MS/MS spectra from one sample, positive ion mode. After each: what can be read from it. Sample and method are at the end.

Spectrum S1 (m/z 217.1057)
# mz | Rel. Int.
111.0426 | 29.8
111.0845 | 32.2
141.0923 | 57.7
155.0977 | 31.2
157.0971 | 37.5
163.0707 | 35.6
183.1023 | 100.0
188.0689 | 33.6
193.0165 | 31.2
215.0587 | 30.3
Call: Ion formula probably C10H17O5+. A better scan would help confirm this. Much of the strong signal is not assigned to this ion. RT 1.9 min.

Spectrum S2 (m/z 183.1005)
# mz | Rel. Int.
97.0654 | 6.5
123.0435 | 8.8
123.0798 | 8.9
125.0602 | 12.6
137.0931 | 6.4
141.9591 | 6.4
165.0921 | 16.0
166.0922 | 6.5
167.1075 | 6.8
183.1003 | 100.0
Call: The ion is C10H15O3+. A better scan would help confirm this. RT 1.9 min.

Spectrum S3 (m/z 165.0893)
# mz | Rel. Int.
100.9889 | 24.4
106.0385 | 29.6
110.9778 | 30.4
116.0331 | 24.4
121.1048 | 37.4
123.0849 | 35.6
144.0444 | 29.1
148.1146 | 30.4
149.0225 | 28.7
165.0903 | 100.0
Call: No confident match or formula. RT 1.9 min.

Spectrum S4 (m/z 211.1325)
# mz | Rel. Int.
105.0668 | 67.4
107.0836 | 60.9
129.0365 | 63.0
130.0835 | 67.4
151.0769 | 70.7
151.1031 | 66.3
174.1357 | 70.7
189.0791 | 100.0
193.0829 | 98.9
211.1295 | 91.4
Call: Ion formula probably C12H19O3+. Much of the strong signal is not assigned to this ion. RT 1.9 min.

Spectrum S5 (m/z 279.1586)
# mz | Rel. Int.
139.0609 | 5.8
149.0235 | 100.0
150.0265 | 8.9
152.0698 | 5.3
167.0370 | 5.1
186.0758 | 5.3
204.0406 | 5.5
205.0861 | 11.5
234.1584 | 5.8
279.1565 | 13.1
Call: Ion C16H23O4+, likely [M+H]+ of C16H22O4; structure open. Class: Benzene and substituted derivatives. RT 1.9 min.
Possible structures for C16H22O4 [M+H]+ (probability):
  Dibutyl phthalate, CCCCOC(=O)c1ccccc1C(=O)OCCCC 0.11
  Diisobutyl phthalate, CC(C)COC(=O)c1ccccc1C(=O)OCC(C)C 0.04
  something else 0.85
Peak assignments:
  149.0235: C8H5O3+
  205.0861: C12H13O3+ loss of C4H10O
  279.1565: C16H23O4+ precursor

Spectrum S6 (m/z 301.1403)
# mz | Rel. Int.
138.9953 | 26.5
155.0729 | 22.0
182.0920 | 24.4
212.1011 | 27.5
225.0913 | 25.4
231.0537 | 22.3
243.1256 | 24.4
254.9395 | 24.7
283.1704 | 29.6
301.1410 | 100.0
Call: Ion formula probably C16H22NaO4+. A better scan would help confirm this. RT 1.9 min.

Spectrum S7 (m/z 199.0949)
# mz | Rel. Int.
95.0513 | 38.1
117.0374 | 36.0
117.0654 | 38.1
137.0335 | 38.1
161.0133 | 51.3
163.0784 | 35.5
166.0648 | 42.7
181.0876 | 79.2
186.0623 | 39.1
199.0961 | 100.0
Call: Unassigned. RT 2.0 min.

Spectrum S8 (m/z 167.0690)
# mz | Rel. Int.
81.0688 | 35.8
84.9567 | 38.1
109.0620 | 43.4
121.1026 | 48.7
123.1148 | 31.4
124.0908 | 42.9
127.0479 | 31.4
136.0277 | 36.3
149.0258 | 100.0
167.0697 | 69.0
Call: Precursor loses CH5N to 136.0277, C3H2O3 to 81.0688. RT 2.0 min.

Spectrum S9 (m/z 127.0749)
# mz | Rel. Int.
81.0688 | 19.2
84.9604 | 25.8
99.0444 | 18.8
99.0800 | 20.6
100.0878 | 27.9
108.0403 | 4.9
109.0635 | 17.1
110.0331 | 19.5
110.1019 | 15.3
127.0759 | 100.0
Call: Ion formula probably C7H11O2+. RT 2.0 min.

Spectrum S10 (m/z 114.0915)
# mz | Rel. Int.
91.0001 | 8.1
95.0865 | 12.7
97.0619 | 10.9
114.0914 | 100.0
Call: The ion is C6H12NO+. RT 2.0 min.

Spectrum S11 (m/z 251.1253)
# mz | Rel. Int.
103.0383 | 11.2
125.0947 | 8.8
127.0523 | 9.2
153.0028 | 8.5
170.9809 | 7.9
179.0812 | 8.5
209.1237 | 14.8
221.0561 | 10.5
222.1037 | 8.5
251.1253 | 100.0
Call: Ion formula probably C12H20NaO4+. A better scan would help confirm this. RT 2.1 min.

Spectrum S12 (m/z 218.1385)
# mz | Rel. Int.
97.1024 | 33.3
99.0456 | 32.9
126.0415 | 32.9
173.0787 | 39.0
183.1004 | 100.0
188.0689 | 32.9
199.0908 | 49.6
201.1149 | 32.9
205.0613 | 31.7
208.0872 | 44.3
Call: The ion is C10H20NO4+. Much of the strong signal is not assigned to this ion. RT 2.1 min.

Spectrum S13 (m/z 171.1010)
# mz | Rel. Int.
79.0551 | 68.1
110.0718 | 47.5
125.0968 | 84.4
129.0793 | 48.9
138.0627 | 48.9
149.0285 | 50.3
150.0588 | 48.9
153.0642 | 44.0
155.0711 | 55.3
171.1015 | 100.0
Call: Ion formula probably C9H15O3+. Much of the strong signal is not assigned to this ion. RT 2.1 min.

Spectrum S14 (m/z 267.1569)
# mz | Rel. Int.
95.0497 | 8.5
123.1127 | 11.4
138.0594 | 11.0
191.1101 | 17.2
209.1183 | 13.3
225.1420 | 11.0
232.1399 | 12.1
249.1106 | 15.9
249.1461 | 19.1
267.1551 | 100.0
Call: Ion formula probably C13H24NaO4+. RT 2.2 min.

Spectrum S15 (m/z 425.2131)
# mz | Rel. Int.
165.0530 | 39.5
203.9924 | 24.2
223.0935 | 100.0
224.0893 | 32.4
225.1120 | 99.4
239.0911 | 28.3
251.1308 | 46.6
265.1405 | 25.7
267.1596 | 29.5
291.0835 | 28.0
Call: Ion formula probably C20H34NaO8+. A better scan would help confirm this. RT 2.2 min.

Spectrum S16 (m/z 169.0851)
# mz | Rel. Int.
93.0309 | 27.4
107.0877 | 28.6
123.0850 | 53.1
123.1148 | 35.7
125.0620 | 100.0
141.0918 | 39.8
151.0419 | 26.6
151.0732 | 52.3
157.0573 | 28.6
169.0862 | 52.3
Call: The ion is C9H13O3+. A better scan would help confirm this. RT 2.2 min.

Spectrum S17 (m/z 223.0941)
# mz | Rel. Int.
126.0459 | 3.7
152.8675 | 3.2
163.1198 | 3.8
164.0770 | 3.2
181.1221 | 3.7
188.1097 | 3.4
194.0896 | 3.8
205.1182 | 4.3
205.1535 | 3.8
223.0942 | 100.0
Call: Ion formula probably C10H16NaO4+. A better scan would help confirm this. RT 2.3 min.

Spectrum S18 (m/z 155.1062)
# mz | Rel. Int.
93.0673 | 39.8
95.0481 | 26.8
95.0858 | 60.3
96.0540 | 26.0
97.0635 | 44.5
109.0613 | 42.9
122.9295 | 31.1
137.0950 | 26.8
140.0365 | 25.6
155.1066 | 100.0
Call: The ion is C9H15O2+. RT 2.3 min.

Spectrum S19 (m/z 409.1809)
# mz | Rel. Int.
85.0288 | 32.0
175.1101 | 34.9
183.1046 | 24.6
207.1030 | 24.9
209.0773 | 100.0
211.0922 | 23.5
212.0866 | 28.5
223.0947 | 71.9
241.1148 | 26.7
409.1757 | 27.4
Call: Low-mass fragments fit 85.0288 C4H5O2+. RT 2.3 min.

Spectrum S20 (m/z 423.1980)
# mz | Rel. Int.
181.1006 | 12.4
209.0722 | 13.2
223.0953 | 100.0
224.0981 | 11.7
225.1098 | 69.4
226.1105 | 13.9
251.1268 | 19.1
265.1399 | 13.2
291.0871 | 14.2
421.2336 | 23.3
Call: Ion formula probably C20H32NaO8+. A better scan would help confirm this. RT 2.3 min.
Peak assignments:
  181.1006: C14H13+
  225.1098: C10H18NaO4+
  265.1399: C13H22NaO4+

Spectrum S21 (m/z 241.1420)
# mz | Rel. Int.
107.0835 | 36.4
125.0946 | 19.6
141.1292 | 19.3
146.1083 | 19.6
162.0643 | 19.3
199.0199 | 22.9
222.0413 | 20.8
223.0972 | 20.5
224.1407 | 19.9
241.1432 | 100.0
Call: Ion formula probably C13H21O4+. A better scan would help confirm this. Much of the strong signal is not assigned to this ion. RT 2.3 min.

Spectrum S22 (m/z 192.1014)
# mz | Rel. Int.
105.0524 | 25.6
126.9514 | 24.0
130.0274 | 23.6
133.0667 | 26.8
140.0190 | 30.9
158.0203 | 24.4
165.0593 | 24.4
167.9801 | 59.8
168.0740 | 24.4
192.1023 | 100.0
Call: Ion formula probably C11H14NO2+. A better scan would help confirm this. Much of the strong signal is not assigned to this ion. RT 2.4 min.

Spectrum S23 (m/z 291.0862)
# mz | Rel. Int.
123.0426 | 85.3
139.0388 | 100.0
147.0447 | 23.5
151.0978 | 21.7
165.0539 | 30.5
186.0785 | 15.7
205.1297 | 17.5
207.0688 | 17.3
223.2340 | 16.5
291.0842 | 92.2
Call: Tentatively epicatechin, Oc1cc(O)c2c(c1)OC(c1ccc(O)c(O)c1)C(O)C2 or a related isomer (C15H14O6, [M+H]+). RT 2.4 min.

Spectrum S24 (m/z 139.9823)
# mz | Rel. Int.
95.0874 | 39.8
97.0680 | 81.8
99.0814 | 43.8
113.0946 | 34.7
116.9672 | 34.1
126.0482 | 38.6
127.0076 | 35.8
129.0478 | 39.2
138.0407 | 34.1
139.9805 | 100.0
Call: No confident match or formula. RT 2.4 min.

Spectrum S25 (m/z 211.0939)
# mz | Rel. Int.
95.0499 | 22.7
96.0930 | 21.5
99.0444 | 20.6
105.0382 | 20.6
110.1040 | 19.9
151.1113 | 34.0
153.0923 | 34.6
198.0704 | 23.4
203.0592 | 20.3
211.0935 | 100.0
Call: Ion formula probably C9H16NaO4+. A better scan would help confirm this. RT 2.4 min.

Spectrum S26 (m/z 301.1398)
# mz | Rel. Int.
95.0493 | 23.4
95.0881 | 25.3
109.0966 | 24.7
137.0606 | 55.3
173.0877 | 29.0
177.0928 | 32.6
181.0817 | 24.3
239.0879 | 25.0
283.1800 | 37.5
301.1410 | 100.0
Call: Ion formula probably C16H22NaO4+. A better scan would help confirm this. Much of the strong signal is not assigned to this ion. RT 2.4 min.

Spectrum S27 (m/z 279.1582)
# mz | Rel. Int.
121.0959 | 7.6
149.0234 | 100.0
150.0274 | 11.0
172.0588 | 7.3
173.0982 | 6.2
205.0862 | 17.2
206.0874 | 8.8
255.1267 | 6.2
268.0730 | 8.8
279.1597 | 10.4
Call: Ion formula probably C16H23O4+. Class: Benzene and substituted derivatives. RT 2.5 min.
Possible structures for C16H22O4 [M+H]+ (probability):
  Dibutyl phthalate, CCCCOC(=O)c1ccccc1C(=O)OCCCC 0.24
  something else 0.76
Peak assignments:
  149.0234: C8H5O3+
  205.0862: C12H13O3+ loss of C4H10O
  279.1597: C16H23O4+ precursor

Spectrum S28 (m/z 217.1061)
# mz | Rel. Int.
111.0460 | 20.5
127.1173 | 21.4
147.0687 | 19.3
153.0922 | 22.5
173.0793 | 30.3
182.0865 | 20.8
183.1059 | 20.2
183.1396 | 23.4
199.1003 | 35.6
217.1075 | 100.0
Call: Ion formula probably C10H17O5+. Another ion of the same compound would help confirm this. Much of the strong signal is not assigned to this ion. RT 2.5 min.

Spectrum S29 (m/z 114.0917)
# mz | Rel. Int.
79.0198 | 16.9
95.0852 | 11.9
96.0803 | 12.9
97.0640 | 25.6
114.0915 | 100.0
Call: Ion C6H12NO+, likely [M+H]+ of C6H11NO; structure open. RT 2.5 min.
Possible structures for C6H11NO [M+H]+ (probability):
  1-imino-4-methylpentan-3-one, CC(C)C(=O)CC=N 0.09
  N,2-dimethylbut-2-enamide, CC=C(C)C(=O)NC 0.04
  1-amino-2-methylpent-1-en-3-one, CCC(=O)C(C)=CN 0.03
  something else 0.84
Peak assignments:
  96.0803: C6H10N+ loss of H2O
  97.0640: C6H9O+ loss of NH3
  114.0915: C6H12NO+ precursor

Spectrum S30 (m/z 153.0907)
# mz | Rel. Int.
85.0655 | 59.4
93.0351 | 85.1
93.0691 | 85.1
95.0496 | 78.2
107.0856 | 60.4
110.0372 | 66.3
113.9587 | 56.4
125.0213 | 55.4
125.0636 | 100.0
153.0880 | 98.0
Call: Ion formula probably C9H13O2+. RT 2.5 min.

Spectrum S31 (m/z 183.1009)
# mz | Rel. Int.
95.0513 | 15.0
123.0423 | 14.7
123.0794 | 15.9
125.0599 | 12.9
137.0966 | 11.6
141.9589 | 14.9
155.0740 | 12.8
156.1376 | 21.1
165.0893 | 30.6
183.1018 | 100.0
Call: Ion formula probably C10H15O3+. RT 2.5 min.

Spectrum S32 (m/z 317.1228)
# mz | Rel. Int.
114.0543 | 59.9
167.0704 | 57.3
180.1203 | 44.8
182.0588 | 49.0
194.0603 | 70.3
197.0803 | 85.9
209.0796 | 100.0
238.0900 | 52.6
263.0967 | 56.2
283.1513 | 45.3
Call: Ion formula probably C14H21O8+. A better scan would help confirm this. Much of the strong signal is not assigned to this ion. RT 2.5 min.

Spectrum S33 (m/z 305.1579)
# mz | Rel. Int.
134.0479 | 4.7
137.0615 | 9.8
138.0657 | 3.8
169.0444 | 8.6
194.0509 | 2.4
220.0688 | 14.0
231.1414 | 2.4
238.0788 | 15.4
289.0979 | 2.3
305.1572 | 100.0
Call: Ion formula probably C12H26NaO7+. Another ion of the same compound would help confirm this. RT 2.5 min.

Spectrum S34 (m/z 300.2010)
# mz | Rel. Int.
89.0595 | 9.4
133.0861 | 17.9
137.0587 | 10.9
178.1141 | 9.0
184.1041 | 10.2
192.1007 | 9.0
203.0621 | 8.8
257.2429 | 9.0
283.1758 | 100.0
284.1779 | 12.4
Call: Likely Hexaethylene glycol, OCCOCCOCCOCCOCCOCCO (C12H26O7, [M+NH4]+). A better scan would help confirm this. RT 2.6 min.
Possible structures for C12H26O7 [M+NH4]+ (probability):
  Hexaethylene glycol, OCCOCCOCCOCCOCCOCCO 0.80
  something else 0.20
Peak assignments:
  89.0595: C4H9O2+ from *CCOCCO
  133.0861: C6H13O3+ from *CCOCCOCCO
  137.0587: C8H9O2+
  283.1758: C12H27O7+ loss of NH3

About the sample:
Listed for the study as a whole: Homo sapiens, environmental samples
Acquired on: maXis
Preparation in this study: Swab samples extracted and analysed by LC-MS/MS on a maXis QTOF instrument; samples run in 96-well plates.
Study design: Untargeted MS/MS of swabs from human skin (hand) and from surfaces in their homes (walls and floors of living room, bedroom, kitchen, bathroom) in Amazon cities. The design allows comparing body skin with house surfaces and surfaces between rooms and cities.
This injection: material: house floor surface
Data set: Amazon skin and environmental samples
